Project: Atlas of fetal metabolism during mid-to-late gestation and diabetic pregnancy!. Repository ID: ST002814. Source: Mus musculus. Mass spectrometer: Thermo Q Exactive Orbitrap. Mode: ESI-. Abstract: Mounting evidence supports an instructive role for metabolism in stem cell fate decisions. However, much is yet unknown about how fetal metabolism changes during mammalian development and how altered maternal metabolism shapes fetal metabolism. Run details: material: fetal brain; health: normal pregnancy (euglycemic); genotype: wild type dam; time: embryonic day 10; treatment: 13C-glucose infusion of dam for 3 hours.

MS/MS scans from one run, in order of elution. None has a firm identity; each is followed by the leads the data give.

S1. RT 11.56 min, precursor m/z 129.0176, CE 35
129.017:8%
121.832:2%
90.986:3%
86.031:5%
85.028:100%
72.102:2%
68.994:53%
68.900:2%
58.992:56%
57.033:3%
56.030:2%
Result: Tentative composition C5H5O4-. The spectrum may be mixed.

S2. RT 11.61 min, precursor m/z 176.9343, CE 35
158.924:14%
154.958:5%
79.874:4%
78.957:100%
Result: Likely inorganic or metal-containing ion. The spectrum may be mixed.

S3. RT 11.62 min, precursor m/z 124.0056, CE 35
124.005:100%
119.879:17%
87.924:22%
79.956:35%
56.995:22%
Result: Likely inorganic or metal-containing ion. The spectrum may be mixed.

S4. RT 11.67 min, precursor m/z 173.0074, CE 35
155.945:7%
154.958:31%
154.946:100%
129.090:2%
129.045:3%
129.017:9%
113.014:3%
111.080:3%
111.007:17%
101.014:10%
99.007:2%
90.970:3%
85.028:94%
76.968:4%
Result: Likely formula C6H6O6 ([M-H]-, ion C6H5O6-). Much of the strong signal is not assigned to this ion. The spectrum may be mixed.

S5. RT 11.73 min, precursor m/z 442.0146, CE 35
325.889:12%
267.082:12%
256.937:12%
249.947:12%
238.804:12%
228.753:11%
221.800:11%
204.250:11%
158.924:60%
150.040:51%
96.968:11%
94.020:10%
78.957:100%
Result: [M-H]- of C10H15N5O11P2, probably Guanosine diphosphate, Nc1nc(=O)c2ncn(C3OC(COP(=O)(O)OP(=O)(O)O)C(O)C3O)c2[nH]1. Much of the strong signal is not assigned to this ion.

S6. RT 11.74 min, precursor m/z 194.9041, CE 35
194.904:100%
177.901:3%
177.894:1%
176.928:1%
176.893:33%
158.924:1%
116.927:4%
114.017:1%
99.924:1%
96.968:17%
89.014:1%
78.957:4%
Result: Likely inorganic or metal-containing ion.

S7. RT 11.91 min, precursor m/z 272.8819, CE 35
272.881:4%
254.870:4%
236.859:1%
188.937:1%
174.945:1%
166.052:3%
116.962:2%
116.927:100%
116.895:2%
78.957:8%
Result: Likely inorganic or metal-containing ion.

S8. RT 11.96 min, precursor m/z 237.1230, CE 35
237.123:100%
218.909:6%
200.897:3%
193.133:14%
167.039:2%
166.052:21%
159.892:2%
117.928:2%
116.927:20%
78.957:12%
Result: Tentative composition C12H17N2O3-. A better scan would help confirm this.

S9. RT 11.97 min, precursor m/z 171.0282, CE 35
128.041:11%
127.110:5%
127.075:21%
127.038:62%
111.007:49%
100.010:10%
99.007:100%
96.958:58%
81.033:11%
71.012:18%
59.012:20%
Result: Precursor loses CO2 to 127.038, C2H4O2 to 111.007. The spectrum may be mixed.

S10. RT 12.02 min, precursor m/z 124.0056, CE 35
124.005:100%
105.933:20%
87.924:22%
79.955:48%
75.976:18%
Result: Likely inorganic or metal-containing ion. The spectrum may be mixed.

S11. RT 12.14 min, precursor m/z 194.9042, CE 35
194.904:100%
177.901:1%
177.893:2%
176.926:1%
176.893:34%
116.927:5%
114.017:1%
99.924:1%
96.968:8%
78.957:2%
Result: Likely inorganic or metal-containing ion.

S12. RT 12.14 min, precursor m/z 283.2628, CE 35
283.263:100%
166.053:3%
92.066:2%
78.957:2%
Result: Tentative composition C18H35O2-.

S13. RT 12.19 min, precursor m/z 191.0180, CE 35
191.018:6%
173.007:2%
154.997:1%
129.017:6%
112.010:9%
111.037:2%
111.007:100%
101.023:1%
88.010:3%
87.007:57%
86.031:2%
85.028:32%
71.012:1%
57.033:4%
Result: Ion formula C6H7O7-; adduct and structure open. A better scan would help confirm this. Much of the strong signal is not assigned to this ion.

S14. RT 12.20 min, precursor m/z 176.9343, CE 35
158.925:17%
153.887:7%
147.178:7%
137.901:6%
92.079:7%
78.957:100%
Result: Likely inorganic or metal-containing ion. The spectrum may be mixed.

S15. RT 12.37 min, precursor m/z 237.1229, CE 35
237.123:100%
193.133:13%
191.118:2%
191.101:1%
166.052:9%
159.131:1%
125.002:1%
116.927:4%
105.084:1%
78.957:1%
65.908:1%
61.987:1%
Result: Tentative composition C12H17N2O3-. A better scan would help confirm this.

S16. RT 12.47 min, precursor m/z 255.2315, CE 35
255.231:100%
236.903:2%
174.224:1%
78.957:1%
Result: Tentative composition C16H31O2-.

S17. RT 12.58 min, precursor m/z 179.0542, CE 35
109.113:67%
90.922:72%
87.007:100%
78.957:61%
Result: Tentative composition C6H11O6-. A better scan would help confirm this. Much of the strong signal is not assigned to this ion.

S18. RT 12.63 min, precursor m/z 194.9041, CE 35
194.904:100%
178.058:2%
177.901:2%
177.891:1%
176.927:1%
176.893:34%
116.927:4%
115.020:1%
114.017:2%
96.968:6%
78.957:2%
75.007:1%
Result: Likely inorganic or metal-containing ion.

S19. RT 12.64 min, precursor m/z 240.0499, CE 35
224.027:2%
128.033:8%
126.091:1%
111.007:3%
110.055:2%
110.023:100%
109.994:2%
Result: Ion formula C10H10NO6-; adduct and structure open. A better scan would help confirm this.

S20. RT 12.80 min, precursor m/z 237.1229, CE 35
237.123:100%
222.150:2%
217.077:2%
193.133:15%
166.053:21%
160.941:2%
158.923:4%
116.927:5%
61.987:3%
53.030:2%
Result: Tentative composition C12H17N2O3-. A better scan would help confirm this.

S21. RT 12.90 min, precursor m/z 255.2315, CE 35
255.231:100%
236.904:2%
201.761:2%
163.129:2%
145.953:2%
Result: Tentative composition C16H31O2-.

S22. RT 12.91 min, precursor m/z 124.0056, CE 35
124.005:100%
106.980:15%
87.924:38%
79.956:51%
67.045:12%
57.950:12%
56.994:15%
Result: Likely inorganic or metal-containing ion. The spectrum may be mixed.

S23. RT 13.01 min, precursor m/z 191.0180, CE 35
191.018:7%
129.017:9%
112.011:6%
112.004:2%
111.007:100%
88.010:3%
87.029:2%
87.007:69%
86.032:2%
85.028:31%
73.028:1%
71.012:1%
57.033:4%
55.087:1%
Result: Ion formula C6H7O7-; adduct and structure open. A better scan would help confirm this. Much of the strong signal is not assigned to this ion.

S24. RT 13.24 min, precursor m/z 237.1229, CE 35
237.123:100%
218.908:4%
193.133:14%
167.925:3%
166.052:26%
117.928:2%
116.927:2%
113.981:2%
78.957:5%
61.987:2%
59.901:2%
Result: Tentative composition C12H17N2O3-. A better scan would help confirm this.

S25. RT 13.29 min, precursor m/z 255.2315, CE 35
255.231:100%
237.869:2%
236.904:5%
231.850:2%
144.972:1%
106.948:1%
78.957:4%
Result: Ion formula C16H31O2-; adduct and structure open. A better scan would help confirm this.

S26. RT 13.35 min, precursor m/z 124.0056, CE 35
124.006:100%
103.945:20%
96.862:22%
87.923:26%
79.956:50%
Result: Likely inorganic or metal-containing ion. The spectrum may be mixed.

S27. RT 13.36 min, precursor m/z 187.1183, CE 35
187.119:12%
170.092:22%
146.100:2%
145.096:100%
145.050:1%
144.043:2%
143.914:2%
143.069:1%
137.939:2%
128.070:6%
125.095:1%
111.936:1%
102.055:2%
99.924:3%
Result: [M-H]- of C7H16N4O2; best candidate, uncertain: Homoarginine, N=C(N)NCCCCC(N)C(=O)O. Much of the strong signal is not assigned to this ion.

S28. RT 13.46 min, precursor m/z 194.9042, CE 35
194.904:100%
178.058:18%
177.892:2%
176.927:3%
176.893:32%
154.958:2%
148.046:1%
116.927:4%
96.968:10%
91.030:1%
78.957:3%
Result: Likely inorganic or metal-containing ion.

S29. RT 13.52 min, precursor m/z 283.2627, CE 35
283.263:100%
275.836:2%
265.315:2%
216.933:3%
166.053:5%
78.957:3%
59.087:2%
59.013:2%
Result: Likely formula C18H36O2 ([M-H]-, ion C18H35O2-).
